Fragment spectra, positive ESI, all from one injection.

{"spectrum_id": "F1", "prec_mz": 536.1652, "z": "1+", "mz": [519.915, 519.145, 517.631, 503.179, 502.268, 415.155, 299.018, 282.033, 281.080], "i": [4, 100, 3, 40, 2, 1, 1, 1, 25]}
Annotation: Likely siloxane background ion. A better scan would help confirm this. Retention 41.7 min.

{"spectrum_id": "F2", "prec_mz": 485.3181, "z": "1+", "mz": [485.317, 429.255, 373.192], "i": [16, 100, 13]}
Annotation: Ion formula probably C30H46O3P+. Class: Benzene and substituted derivatives. Retention 39.9 min.
Peak assignments: 373.192 C22H30O3P+ (loss of C8H16) | 429.255 C26H38O3P+ (loss of C4H8) | 485.317 C30H46O3P+ (precursor)

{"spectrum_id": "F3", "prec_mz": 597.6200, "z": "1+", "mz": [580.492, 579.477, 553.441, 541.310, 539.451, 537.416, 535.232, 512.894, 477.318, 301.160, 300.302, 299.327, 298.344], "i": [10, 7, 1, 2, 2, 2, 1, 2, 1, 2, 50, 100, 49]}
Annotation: Ion formula probably C38H79N2O2+. The selected precursor is its M+2 isotope peak. Retention 38.3 min.

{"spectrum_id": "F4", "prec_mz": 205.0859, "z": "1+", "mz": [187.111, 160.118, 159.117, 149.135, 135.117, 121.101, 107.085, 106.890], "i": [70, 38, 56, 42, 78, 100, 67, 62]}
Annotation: Ion formula probably C12H13O3+. A better scan would help confirm this. Retention 40.3 min.

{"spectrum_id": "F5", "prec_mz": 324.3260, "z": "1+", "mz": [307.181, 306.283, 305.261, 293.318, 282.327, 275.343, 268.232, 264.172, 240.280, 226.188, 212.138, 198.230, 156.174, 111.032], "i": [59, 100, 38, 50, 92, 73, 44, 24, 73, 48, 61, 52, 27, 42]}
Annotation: Ion formula probably C21H42NO+. Some main peaks are unassigned, so the spectrum may be mixed. Retention 39.3 min.

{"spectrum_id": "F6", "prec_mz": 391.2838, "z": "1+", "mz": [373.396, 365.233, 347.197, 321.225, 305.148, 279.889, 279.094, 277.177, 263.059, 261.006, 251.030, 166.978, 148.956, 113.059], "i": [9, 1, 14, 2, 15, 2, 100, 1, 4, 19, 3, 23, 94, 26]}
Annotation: Ion formula probably C24H39O4+. Some main peaks are unassigned, so the spectrum may be mixed. Retention 41.3 min.

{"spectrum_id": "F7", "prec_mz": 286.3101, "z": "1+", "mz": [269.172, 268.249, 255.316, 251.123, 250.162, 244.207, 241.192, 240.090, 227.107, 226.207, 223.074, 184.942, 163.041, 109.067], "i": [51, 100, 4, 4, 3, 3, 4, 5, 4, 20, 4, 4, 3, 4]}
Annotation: Ion formula probably C18H40NO+. Some main peaks are unassigned, so the spectrum may be mixed. Retention 39.1 min.

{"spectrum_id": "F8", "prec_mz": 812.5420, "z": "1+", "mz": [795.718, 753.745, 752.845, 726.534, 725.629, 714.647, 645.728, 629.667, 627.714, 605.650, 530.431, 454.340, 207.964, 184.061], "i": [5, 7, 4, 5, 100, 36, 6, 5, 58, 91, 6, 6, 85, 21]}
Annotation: Ion formula probably C44H79NO10P+. Some main peaks are unassigned, so the spectrum may be mixed. Retention 38.7 min.

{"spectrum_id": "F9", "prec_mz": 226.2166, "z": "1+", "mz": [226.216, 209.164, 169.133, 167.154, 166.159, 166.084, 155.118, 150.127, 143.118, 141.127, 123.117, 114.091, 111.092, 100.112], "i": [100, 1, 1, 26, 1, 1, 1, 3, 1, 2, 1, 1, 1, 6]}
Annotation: Ion formula probably C14H28NO+. The call may need more than this one scan. Retention 39.9 min.

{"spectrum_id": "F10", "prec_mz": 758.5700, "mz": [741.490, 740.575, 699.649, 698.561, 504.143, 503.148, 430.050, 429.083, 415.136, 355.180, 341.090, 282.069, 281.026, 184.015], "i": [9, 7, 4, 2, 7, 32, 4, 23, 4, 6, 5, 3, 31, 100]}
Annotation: Tentatively the lipid PC 34:2 (C42H80NO8P, [M+H]+). Retention 41.2 min.
Peak assignments: 184.015 C7H7NO3P+

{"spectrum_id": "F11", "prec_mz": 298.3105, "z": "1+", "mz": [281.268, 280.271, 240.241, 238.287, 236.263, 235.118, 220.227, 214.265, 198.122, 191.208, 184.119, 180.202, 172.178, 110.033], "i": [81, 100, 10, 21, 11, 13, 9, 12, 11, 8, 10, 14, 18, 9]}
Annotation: Ion formula probably C19H40NO+. Some main peaks are unassigned, so the spectrum may be mixed. Retention 40.9 min.

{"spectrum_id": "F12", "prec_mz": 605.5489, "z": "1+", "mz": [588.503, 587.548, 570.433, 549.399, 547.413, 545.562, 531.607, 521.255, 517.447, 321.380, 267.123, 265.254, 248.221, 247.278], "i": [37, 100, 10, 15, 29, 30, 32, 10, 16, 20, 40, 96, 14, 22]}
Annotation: Ion formula probably C39H73O4+. Retention 39.1 min.

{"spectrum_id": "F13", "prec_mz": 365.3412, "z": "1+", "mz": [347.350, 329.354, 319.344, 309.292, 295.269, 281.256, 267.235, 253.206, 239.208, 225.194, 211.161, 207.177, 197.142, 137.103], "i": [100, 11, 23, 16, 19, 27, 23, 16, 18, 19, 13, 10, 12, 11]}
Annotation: Composition C24H45O2+; not identified further. A better scan would help confirm this. Some main peaks are unassigned, so the spectrum may be mixed. Retention 40.6 min.

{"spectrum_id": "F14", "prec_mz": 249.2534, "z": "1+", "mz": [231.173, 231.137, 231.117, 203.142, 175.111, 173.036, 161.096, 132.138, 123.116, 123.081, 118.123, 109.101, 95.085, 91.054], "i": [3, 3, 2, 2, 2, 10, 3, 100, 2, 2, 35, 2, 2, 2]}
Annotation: Low-mass fragments fit 132.138 C7H18NO+, 118.123 C6H16NO+. Retention 41.8 min.

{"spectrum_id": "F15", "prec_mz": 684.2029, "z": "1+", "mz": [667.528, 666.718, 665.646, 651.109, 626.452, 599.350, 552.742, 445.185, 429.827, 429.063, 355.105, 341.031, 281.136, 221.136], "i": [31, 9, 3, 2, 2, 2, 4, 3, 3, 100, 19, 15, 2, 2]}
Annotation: Likely siloxane background ion. A better scan would help confirm this. Retention 39.0 min.

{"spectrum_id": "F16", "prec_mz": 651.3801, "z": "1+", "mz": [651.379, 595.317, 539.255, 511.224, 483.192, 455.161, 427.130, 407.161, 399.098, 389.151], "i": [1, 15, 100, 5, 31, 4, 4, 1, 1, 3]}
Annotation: Mass differences fit C4H8 to 595.317. Tentative formulas, best first: C39H56O6P+, score 0.52. If right, neutral C39H55O6P, [M+H]+. Under C39H56O6P+: fragments: 595.317 C35H48O6P+, 539.255 C31H40O6P+, 511.224 C29H36O6P+, 483.192 C27H32O6P+, 455.161 C25H28O6P+. Retention 43.0 min.

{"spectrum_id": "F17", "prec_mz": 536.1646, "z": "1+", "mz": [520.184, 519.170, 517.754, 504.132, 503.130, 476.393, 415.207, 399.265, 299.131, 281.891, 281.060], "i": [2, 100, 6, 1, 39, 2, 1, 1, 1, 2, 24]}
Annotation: Likely siloxane background ion. A better scan would help confirm this. Retention 38.5 min.

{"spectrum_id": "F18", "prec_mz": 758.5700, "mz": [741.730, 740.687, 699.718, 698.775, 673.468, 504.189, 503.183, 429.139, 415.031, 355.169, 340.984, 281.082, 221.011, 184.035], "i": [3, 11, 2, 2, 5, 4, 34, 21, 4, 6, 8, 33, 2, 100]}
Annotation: Ion formula probably C42H81NO8P+. Retention 42.3 min.

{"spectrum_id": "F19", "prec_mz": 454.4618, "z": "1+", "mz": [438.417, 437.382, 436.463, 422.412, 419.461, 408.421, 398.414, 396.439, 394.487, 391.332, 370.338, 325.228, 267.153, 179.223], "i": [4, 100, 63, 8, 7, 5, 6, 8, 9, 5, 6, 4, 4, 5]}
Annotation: Ion formula probably C29H60NO2+. A better scan would help confirm this. Some main peaks are unassigned, so the spectrum may be mixed. Retention 41.1 min.

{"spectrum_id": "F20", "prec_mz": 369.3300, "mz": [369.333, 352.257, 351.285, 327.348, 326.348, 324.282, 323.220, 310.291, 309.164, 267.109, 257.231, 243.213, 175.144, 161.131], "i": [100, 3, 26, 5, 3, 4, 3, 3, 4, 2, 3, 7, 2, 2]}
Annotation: Low-mass fragments fit 161.131 C12H17+. Retention 38.3 min.

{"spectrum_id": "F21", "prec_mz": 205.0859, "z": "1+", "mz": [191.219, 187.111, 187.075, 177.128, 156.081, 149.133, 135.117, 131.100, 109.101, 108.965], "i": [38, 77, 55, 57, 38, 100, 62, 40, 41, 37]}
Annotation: Ion formula probably C12H13O3+. The call may need more than this one scan. Retention 38.1 min.

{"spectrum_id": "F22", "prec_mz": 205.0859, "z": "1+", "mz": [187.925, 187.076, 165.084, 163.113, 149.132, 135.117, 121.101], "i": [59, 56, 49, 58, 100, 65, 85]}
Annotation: Ion formula probably C12H13O3+. Retention 39.2 min.

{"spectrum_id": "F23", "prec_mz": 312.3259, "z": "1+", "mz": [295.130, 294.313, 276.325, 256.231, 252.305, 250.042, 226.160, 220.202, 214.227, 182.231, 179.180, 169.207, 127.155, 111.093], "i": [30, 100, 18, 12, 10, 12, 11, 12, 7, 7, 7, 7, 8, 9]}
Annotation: Ion formula probably C20H42NO+. Retention 41.5 min.

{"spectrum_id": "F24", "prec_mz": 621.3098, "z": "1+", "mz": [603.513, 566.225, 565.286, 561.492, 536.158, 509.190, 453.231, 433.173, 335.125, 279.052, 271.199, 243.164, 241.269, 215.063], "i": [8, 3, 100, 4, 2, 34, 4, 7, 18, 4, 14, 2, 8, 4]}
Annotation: Likely formula C33H50O7P2 ([M+H]+, ion C33H51O7P2+). Class: Benzene and substituted derivatives. A better scan would help confirm this. Retention 42.8 min.
Peak assignments: 453.231 C24H39O4P2+ (loss of C9H12O3) | 565.286 C30H47O6P2+ (loss of C3H4O)
Candidates for C33H50O7P2 [M+H]+, with the chance of each: 29% CC(C)(C)c1ccc(OP2OCC3(CO2)COP(=O)(Oc2ccc(C(C)(C)C)cc2C(C)(C)C)OC3)c(C(C)(C)C)c1 | 3% CC(C)(C)c1ccc(OP2(=O)OCC3(CO2)COP(=O)(c2ccc(C(C)(C)C)cc2C(C)(C)C)OC3)c(C(C)(C)C)c1 (in silico) | 68% not listed

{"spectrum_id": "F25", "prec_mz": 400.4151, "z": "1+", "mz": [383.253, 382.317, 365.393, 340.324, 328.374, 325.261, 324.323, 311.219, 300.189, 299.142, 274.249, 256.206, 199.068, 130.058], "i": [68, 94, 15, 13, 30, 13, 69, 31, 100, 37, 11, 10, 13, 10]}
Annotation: Ion formula probably C25H54NO2+. A better scan would help confirm this. Some main peaks are unassigned, so the spectrum may be mixed. Retention 41.8 min.

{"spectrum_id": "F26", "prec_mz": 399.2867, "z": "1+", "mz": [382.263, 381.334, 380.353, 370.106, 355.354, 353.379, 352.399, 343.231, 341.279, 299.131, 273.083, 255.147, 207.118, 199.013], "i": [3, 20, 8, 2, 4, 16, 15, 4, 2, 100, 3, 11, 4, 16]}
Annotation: Ion formula probably C24H40NaO3+. Another ion of the same compound would help confirm this. Some main peaks are unassigned, so the spectrum may be mixed. Retention 38.1 min.

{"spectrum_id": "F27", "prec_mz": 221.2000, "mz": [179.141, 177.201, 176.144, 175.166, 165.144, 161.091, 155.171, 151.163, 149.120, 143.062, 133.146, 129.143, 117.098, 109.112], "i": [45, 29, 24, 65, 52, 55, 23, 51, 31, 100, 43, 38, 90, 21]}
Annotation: No annotation. Retention 40.1 min.

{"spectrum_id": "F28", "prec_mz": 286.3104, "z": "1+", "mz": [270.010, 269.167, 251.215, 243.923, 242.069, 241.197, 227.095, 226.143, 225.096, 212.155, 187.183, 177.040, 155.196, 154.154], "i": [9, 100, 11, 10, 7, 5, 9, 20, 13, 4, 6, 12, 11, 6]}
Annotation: Ion formula probably C18H40NO+. Some main peaks are unassigned, so the spectrum may be mixed. Retention 40.2 min.

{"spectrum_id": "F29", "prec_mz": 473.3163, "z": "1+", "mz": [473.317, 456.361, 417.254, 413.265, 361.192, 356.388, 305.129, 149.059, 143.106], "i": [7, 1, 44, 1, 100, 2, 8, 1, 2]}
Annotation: Likely formula C29H45O3P ([M+H]+, ion C29H46O3P+). Class: Benzene and substituted derivatives. Retention 42.7 min.
Peak assignments: 305.129 C17H22O3P+ (loss of C12H24) | 361.192 C21H30O3P+ (loss of C8H16) | 417.254 C25H38O3P+ (loss of C4H8) | 473.317 C29H46O3P+ (precursor)
Candidates for C29H45O3P [M+H]+, with the chance of each: 30% CC(C)(C)c1ccc(OP(C)(=O)Oc2ccc(C(C)(C)C)cc2C(C)(C)C)c(C(C)(C)C)c1 | 11% bis(2,4-ditert-butylphenyl) methyl phosphite, COP(Oc1ccc(C(C)(C)C)cc1C(C)(C)C)Oc1ccc(C(C)(C)C)cc1C(C)(C)C | 4% Cc1cc(C(C)(C)C)c(OP(O)Oc2ccc(C(C)(C)C)cc2C(C)(C)C)c(C(C)(C)C)c1 | 3% Cc1cc(C(C)(C)C)cc(C(C)(C)C)c1OP(O)Oc1ccc(C(C)(C)C)cc1C(C)(C)C | 52% not listed

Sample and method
Organism or sample type: Homo sapiens
Acquired on: LTQ Orbitrap Velos
Extract: MPLEx chloroform/methanol, lipid phase
Method: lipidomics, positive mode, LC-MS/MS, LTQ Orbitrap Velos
Time: 48 h
Material: primary human airway epithelial cells
Treatment: mock infection
Title: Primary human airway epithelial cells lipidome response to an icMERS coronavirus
